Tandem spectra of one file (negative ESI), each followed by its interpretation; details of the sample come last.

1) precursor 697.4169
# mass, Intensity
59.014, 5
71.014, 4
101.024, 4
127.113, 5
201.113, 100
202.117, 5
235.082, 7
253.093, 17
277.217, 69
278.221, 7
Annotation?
Tentative composition C37H61O12-. CE 27.5.
Peak formulas, by exact mass: 59.014: C2H3O2-; 71.014: C3H3O2-; 101.024: C4H5O3-; 127.113: C8H15O-; 201.113: C10H17O4-; 235.082: C9H15O7-; 253.093: C9H17O8-; 277.217: C18H29O2-

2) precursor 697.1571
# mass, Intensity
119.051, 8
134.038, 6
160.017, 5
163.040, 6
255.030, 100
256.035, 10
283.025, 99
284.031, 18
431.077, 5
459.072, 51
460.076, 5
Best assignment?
C37H29O14-; most likely C37H30O14 as [M-H]-. No structure assigned. CE 27.5.
Peak formulas, by exact mass: 119.051: C8H7O-; 163.040: C9H7O3-; 431.077: C24H15O8-; 459.072: C25H15O9-

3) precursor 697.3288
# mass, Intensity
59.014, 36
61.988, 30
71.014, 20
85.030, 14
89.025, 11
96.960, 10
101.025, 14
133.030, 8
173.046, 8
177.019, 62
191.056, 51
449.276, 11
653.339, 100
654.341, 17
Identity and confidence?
Tentative composition C31H53O17-. CE 27.5.
Peak formulas, by exact mass: 59.014: C2H3O2-; 71.014: C3H3O2-; 85.030: C4H5O2-; 89.025: C3H5O3-; 101.025: C4H5O3-; 133.030: C8H5O2-; 173.046: C7H9O5-; 177.019: C9H5O4-; 191.056: C7H11O6-; 449.276: C22H41O9-; 653.339: C30H53O15- (loss of CO2)

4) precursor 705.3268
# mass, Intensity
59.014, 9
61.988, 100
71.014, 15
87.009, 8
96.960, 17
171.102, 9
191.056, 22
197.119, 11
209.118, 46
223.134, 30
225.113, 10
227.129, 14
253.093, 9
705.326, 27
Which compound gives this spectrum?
Small ions: 87.009 C3H3O3-, 71.014 C3H3O2-, 59.014 C2H3O2-. CE 27.5.

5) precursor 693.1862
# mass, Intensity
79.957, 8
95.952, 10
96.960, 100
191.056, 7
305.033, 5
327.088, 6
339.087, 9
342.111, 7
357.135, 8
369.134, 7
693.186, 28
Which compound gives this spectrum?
Tentative formulas, best first: C32H37O15S- (92% of fragment height). CE 27.5.

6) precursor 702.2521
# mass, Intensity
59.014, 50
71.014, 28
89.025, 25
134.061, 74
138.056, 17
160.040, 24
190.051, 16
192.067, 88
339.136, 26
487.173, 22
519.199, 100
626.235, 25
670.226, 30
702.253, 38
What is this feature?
C33H40N3O14-; most likely C33H41N3O14 as [M-H]-. No structure assigned. CE 27.5.
Peak formulas, by exact mass: 59.014: C2H3O2-; 71.014: C3H3O2-; 89.025: C3H5O3-; 134.061: C8H8NO-; 138.056: C7H8NO2-; 160.040: C9H6NO2-; 190.051: C10H8NO3-; 192.067: C10H10NO3-; 339.136: C19H19N2O4-; 487.173: C24H27N2O9-; 519.199: C25H31N2O10-; 626.235: C31H36N3O11- (loss of C2H4O3); 670.226: C32H36N3O13- (loss of CH4O); 702.253: precursor

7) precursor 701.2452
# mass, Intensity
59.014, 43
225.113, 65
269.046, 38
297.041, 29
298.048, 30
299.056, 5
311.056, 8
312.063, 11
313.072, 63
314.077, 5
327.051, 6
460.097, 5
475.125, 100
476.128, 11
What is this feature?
Tentative composition C35H41O15-. CE 27.5.
Peak formulas, by exact mass: 59.014: C2H3O2-; 225.113: C12H17O4-; 269.046: C15H9O5-; 297.041: C16H9O6-; 298.048: C16H10O6-•; 299.056: C16H11O6-; 313.072: C17H13O6-; 327.051: C17H11O7-; 475.125: C23H23O11-

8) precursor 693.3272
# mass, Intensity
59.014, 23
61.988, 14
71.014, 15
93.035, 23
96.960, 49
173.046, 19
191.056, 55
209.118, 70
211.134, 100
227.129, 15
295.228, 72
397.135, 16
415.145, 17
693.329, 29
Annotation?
Small ions: 173.046 C7H9O5-, 93.035 C6H5O-, 71.014 C3H3O2-, 59.014 C2H3O2-. Possible markers: 93.035 (phenolate). CE 27.5.

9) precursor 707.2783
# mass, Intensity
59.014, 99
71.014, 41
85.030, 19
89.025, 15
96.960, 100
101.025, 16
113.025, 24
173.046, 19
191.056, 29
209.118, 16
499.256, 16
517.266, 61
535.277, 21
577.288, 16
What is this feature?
Tentative composition C31H47O18-. CE 27.5.
Peak formulas, by exact mass: 59.014: C2H3O2-; 71.014: C3H3O2-; 85.030: C4H5O2-; 89.025: C3H5O3-; 101.025: C4H5O3-; 113.025: C5H5O3-; 173.046: C7H9O5-; 191.056: C7H11O6-; 209.118: C12H17O3-; 499.256: C25H39O10-; 517.266: C25H41O11-; 535.277: C25H43O12-; 577.288: C27H45O13-

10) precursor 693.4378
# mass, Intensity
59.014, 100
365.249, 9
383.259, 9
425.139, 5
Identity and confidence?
Tentative composition C42H61O8-. CE 27.5.
Peak formulas, by exact mass: 59.014: C2H3O2-; 365.249: C25H33O2-; 383.259: C25H35O3-

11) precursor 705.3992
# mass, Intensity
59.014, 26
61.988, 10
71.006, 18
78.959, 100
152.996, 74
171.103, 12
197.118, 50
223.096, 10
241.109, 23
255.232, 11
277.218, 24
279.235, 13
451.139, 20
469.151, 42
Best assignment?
Tentative composition C35H62O12P-. CE 27.5.
Peak formulas, by exact mass: 59.014: C2H3O2-; 78.959: O3P-; 152.996: C3H6O5P-; 171.103: C9H15O3-; 197.118: C11H17O3-; 241.109: C12H17O5-; 277.218: C18H29O2-; 279.235: C18H31O2-; 451.139: C18H28O11P-; 469.151: C18H30O12P-

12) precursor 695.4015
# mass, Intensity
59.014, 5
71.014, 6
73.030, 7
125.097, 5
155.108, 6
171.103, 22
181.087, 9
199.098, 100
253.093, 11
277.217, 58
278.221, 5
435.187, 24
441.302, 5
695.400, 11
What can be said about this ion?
Tentative formulas, best first: C37H59O12- (90% of fragment height). If C37H59O12-: peaks explained: 441.302 C28H41O4-, 435.187 C19H31O11-, 277.217 C18H29O2-, 253.093 C9H17O8-, 199.098 C10H15O4-, 181.087 C10H13O3-, 171.103 C9H15O3-, 155.108 C9H15O2-, 125.097 C8H13O-, 73.030 C3H5O2-, 71.014 C3H3O2-, 59.014 C2H3O2-. CE 27.5.

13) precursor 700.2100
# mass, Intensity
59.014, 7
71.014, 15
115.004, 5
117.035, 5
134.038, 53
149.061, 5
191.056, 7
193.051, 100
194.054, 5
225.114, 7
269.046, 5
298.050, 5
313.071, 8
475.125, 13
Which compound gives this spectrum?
Small ions: 71.014 C3H3O2-, 59.014 C2H3O2-. CE 27.5.

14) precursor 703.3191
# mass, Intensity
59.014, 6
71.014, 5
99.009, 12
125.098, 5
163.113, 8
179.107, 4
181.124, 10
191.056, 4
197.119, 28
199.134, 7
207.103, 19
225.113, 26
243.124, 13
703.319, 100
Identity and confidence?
C33H51O16-; most likely C33H52O16 as [M-H]-. No structure assigned. CE 27.5.
Peak formulas, by exact mass: 59.014: C2H3O2-; 71.014: C3H3O2-; 99.009: C4H3O3-; 125.098: C8H13O-; 163.113: C11H15O-; 179.107: C11H15O2-; 181.124: C11H17O2-; 191.056: C7H11O6-; 197.119: C11H17O3-; 199.134: C11H19O3-; 207.103: C12H15O3-; 225.113: C12H17O4-; 243.124: C12H19O5-; 703.319: precursor

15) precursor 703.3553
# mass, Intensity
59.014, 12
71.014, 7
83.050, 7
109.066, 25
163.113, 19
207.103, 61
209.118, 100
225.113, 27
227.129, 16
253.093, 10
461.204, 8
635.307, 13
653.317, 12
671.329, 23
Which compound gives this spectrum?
Tentative composition C34H55O15-. CE 27.5.
Peak formulas, by exact mass: 59.014: C2H3O2-; 71.014: C3H3O2-; 83.050: C5H7O-; 109.066: C7H9O-; 163.113: C11H15O-; 207.103: C12H15O3-; 209.118: C12H17O3-; 225.113: C12H17O4-; 227.129: C12H19O4-; 253.093: C9H17O8-; 461.204: C21H33O11-; 635.307: C33H47O12- (loss of CH8O3); 671.329: C33H51O14- (loss of CH4O)

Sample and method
Source given for the study: Juncus setchuensis
Acquired on: Q Exactive
Title: Reference metabolome of Juncus setchuensis, several tissues, redundant spectra removed
